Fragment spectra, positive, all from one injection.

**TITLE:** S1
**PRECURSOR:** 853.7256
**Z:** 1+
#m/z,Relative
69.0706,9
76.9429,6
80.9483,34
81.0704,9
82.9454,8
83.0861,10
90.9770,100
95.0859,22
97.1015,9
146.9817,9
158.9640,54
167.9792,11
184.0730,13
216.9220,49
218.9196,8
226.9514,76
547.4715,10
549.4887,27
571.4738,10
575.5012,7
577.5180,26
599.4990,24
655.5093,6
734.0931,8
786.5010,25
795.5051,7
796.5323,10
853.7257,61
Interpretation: Composition C53H98NaO6+; not identified further. Some main peaks are unassigned, so the spectrum may be mixed. RT 73.5 min.

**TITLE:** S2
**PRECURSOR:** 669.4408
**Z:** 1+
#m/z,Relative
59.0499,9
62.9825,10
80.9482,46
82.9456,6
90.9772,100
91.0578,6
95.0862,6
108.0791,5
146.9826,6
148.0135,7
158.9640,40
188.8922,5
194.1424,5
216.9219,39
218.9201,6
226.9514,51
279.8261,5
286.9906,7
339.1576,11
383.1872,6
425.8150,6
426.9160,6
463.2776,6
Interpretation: Best ion formula, uncertain: C42H63NaO3P+. Another ion of the same compound would help confirm this. Some main peaks are unassigned, so the spectrum may be mixed. RT 73.6 min.

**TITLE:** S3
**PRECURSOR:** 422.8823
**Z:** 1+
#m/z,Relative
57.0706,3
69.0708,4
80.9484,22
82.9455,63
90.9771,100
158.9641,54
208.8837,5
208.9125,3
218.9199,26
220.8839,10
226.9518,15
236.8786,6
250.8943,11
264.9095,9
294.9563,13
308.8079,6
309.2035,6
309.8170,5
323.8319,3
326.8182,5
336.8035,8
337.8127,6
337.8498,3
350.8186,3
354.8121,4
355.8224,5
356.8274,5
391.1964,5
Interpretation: Reads as inorganic or metal-containing ion. RT 73.6 min.

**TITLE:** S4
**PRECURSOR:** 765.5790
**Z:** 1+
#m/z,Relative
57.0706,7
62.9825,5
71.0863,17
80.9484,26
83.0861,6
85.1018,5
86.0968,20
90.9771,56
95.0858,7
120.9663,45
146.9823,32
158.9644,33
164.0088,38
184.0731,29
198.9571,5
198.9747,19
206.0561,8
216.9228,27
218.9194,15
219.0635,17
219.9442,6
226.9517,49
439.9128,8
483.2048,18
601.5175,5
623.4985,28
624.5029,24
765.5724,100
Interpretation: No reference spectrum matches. Formula: undetermined. Small ions: 95.0858 C7H11+, 86.0968 C5H12N+, 85.1018 C6H13+, 83.0861 C6H11+, 71.0863 C5H11+, 57.0706 C4H9+. RT 73.6 min.

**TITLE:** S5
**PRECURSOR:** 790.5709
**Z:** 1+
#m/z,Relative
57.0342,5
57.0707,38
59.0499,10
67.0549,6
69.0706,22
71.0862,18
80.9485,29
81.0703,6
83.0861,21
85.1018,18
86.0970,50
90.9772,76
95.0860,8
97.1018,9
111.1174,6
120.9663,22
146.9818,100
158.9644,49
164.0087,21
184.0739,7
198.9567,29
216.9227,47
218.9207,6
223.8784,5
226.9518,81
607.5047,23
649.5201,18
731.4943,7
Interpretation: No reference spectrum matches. Formula: undetermined. Small ions: 111.1174 C8H15+, 97.1018 C7H13+, 95.0860 C7H11+, 86.0970 C5H12N+, 85.1018 C6H13+, 83.0861 C6H11+, 81.0703 C6H9+, 71.0862 C5H11+, 67.0549 C5H7+, 59.0499 C3H7O+. RT 73.7 min.

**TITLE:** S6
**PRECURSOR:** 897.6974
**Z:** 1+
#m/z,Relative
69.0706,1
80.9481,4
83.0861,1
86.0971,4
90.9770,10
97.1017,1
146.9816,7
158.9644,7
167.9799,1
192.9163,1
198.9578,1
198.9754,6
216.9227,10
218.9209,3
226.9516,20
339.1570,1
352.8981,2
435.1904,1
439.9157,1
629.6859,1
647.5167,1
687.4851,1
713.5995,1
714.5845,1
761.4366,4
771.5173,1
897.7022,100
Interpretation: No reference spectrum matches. Formula: undetermined. Small ions: 97.1017 C7H13+, 86.0971 C5H12N+, 83.0861 C6H11+. RT 73.7 min.

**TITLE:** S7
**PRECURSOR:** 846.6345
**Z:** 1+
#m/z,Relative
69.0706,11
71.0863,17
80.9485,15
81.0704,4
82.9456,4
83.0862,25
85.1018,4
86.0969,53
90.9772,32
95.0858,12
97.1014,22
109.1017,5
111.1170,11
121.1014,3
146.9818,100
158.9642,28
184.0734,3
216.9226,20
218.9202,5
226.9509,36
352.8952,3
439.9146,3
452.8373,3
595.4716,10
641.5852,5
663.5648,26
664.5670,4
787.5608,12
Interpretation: Best ion formula, uncertain: C48H90NNaO7P+. The call may need more than this one scan. RT 73.7 min.
Peak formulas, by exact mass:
- 69.0706: C5H9+
- 71.0863: C5H11+
- 83.0862: C6H11+
- 85.1018: C6H13+
- 86.0969: C5H12N+
- 95.0858: C7H11+
- 97.1014: C7H13+
- 109.1017: C8H13+
- 111.1170: C8H15+
- 146.9818: C2H5NaO4P+
- 641.5852: C41H78NaO3+

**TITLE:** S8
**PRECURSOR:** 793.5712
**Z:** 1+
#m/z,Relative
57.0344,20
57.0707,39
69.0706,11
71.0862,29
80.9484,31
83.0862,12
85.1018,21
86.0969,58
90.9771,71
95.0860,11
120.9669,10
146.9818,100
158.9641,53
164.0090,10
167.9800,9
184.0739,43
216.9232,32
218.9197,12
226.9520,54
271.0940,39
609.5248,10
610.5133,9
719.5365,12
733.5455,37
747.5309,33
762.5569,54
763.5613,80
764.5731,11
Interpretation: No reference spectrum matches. Formula: undetermined. Losses from the precursor: CH2O to 763.5613, C2H6O to 747.5309. Small ions: 95.0860 C7H11+, 86.0969 C5H12N+, 85.1018 C6H13+, 83.0862 C6H11+, 71.0862 C5H11+, 69.0706 C5H9+. RT 73.8 min.

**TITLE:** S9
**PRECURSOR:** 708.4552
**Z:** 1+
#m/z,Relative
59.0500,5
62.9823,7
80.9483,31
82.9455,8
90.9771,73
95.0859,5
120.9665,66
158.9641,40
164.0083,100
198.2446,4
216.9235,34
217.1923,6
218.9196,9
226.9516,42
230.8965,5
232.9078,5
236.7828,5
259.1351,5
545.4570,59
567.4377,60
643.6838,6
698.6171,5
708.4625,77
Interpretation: Likely formula C37H68NO8P ([M+Na]+, ion C37H68NNaO8P+). RT 73.8 min.

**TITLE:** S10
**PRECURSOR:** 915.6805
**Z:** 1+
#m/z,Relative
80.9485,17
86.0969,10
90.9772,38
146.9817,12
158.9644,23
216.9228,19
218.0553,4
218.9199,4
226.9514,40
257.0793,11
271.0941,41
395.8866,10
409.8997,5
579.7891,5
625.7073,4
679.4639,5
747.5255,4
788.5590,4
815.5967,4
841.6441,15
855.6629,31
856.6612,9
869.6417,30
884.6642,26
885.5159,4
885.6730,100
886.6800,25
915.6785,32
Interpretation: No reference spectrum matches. Formula: undetermined. Losses from the precursor: CH2O to 885.6730, C2H6O to 869.6417, C2H4O2 to 855.6629. Small ions: 86.0969 C5H12N+. RT 73.8 min.

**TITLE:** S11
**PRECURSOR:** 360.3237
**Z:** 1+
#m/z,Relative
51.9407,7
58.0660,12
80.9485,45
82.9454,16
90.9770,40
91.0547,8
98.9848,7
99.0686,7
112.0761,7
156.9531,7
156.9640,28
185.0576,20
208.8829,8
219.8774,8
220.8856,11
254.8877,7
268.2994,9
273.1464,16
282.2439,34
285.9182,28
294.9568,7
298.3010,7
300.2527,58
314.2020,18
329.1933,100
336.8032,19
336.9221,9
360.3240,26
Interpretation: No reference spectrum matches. Formula: undetermined. Small ions: 112.0761 C6H10NO+, 91.0547 C7H7+. RT 73.8 min.

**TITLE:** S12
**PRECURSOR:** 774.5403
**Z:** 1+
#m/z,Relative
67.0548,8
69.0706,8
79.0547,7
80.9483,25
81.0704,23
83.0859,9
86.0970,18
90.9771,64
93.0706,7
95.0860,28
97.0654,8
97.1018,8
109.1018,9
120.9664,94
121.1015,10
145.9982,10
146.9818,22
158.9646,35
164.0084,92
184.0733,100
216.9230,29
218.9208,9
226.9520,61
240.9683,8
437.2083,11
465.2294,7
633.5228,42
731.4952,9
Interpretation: Best ion formula, uncertain: C43H78NNaO7P+. Class: Glycerophospholipids. RT 73.9 min.
Peak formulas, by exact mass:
- 67.0548: C5H7+
- 69.0706: C5H9+
- 79.0547: C6H7+
- 81.0704: C6H9+
- 83.0859: C6H11+
- 86.0970: C5H12N+
- 93.0706: C7H9+
- 95.0860: C7H11+
- 97.0654: C6H9O+
- 97.1018: C7H13+
- 109.1018: C8H13+
- 121.1015: C9H13+
- 145.9982: C2H6NNaO3P+
- 146.9818: C2H5NaO4P+
- 164.0084: C2H8NNaO4P+
- 437.2083: C21H35NaO6P+
- 633.5228: C41H70NaO3+

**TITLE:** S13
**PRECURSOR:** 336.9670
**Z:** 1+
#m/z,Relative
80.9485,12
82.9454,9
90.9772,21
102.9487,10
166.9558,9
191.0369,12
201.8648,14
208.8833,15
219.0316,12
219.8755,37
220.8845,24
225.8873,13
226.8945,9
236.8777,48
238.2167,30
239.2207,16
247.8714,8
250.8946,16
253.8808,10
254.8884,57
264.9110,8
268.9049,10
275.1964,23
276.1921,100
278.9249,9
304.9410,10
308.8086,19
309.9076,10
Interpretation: Reads as inorganic or metal-containing ion. RT 74.0 min.

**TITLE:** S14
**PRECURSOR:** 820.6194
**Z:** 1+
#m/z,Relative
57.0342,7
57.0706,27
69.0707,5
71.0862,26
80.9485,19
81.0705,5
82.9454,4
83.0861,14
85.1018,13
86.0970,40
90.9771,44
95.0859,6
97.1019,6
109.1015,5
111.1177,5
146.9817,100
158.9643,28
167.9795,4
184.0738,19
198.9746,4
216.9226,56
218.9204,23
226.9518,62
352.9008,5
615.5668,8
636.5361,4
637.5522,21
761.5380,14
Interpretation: Tentatively the lipid PC O-38:3 (C46H88NO7P, [M+Na]+). RT 74.0 min.

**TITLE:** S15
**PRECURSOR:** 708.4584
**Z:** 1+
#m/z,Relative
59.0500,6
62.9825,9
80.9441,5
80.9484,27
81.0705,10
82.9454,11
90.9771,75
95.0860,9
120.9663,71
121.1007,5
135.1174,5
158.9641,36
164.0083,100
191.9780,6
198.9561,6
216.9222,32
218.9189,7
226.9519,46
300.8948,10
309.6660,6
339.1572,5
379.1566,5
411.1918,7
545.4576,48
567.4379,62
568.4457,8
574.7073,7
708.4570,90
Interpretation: Likely formula C37H68NO8P ([M+Na]+, ion C37H68NNaO8P+). RT 74.1 min.

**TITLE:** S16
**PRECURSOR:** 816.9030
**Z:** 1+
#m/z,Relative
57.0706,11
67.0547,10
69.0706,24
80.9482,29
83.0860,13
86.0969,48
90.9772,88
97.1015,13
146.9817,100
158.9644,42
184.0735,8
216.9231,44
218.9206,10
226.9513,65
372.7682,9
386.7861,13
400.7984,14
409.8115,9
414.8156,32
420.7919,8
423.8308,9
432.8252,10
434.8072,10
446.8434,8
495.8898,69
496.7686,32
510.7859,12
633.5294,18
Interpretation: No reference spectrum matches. Formula: undetermined. Small ions: 97.1015 C7H13+, 86.0969 C5H12N+, 83.0860 C6H11+, 69.0706 C5H9+, 67.0547 C5H7+. RT 74.2 min.

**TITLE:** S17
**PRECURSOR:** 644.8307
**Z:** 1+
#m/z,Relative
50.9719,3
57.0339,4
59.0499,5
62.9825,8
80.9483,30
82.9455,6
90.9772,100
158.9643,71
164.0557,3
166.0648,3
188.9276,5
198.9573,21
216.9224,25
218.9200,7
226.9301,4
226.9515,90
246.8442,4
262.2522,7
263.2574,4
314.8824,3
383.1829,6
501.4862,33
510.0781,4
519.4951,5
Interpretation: Reads as inorganic or metal-containing ion. RT 74.4 min.

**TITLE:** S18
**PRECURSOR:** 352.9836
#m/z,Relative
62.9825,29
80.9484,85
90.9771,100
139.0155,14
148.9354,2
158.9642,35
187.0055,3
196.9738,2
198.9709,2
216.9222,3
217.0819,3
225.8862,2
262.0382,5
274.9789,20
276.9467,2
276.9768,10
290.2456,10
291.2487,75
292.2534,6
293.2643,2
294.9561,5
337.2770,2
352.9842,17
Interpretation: Reads as inorganic or metal-containing ion. RT 74.4 min.

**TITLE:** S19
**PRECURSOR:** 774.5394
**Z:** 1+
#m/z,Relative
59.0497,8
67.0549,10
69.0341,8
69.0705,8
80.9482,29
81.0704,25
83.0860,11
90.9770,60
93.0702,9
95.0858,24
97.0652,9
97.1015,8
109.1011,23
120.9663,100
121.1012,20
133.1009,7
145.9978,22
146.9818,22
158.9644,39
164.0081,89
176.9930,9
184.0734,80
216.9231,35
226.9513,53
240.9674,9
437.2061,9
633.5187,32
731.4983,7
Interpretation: Best ion formula, uncertain: C43H78NNaO7P+. RT 74.4 min.

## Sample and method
Species: Bathymodiolus childressi
MS platform: Q Exactive
Preparation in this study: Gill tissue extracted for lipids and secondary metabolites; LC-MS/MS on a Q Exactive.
Material: gill tissue
Title: Bathymodiolus comp
Tags: metabolomics
Repository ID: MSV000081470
